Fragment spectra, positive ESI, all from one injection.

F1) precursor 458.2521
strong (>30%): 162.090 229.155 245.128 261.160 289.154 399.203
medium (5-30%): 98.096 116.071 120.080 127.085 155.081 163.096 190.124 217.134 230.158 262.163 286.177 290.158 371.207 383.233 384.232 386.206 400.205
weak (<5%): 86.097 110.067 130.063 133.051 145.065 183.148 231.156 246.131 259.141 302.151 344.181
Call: Low-mass fragments fit 116.071 C5H10NO2+, 98.096 C6H12N+. No confident formula. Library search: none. tR 2.9 min.

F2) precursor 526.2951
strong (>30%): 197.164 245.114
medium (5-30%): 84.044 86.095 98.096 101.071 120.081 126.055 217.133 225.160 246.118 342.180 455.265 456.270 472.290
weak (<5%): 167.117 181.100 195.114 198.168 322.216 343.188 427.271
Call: Low-mass fragments fit 126.055 C6H8NO2+, 101.071 C4H9N2O+, 98.096 C6H12N+, 86.095 C5H12N+, 84.044 C4H6NO+. No confident formula. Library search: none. tR 3.0 min.

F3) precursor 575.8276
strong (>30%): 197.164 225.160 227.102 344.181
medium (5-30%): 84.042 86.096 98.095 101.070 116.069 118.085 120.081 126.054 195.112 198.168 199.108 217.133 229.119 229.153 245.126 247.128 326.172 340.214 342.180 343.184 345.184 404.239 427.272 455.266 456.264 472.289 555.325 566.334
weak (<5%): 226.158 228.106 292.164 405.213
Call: Low-mass fragments fit 118.085 C5H12NO2+, 116.069 C5H10NO2+, 101.070 C4H9N2O+, 98.095 C6H12N+, 86.096 C5H12N+. No confident formula. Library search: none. tR 3.0 min.

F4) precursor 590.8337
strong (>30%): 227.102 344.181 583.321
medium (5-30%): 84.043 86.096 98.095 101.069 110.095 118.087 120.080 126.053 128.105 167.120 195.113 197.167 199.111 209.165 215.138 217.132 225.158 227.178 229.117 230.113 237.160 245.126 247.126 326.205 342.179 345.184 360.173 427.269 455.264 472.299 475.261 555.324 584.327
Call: Low-mass fragments fit 98.095 C6H12N+, 86.096 C5H12N+. Commonly read as 86.096 (leucine or isoleucine immonium), though other structures fit. No confident formula. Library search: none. tR 3.0 min.

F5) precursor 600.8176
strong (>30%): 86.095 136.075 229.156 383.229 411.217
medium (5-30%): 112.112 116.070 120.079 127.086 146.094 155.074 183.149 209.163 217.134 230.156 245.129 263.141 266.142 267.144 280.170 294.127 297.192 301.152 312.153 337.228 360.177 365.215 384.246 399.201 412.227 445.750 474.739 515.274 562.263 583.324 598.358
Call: Low-mass fragments fit 116.070 C5H10NO2+, 112.112 C7H14N+, 86.095 C5H12N+. Commonly read as 86.095 (leucine or isoleucine immonium), though other structures fit. No confident formula. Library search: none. tR 3.0 min.

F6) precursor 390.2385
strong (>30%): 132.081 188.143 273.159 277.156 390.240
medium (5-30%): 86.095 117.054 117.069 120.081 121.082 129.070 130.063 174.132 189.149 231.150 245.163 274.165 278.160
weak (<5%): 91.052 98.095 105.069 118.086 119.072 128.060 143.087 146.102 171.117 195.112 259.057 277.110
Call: Fragment formulas: 277.156 C20H21O+, 273.159 C16H21N2O2+, 188.143 C13H18N+. Ion formula probably C21H32N3O4+. Confidence 0.78. tR 3.1 min.

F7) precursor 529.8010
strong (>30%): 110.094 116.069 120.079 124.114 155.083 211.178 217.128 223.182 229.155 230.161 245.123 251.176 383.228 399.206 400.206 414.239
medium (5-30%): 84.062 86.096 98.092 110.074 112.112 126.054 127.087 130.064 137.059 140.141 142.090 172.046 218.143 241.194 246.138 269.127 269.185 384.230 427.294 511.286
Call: Low-mass fragments fit 112.112 C7H14N+, 86.096 C5H12N+. Commonly read as 86.096 (leucine or isoleucine immonium), though other structures fit. No confident formula. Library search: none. tR 3.1 min.

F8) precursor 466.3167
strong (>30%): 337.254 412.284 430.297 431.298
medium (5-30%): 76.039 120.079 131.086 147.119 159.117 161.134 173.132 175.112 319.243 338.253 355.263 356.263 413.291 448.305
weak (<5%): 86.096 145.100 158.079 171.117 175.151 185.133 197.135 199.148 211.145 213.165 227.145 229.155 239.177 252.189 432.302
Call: Precursor loses H2O to 448.305, 3 H2O to 412.284. Assigned ions: 448.305 C26H42NO5+, 412.284 C26H38NO3+, 355.263 C24H35O2+, 76.039 C2H6NO2+. Composition C26H44NO6+; not identified further. Confidence 1.00. tR 3.1 min.

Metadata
Study organism: Homo sapiens
MS platform: maXis
Sample metadata: strain: Fusobacterium sp. OBRC1; extract: SPE, 100% methanol elution; method: C18 reverse phase, positive ESI, maXis Impact HD; medium: brain heart infusion broth; material: culture supernatant; setting: anaerobic
Data set: HMP cultures full set
Accession: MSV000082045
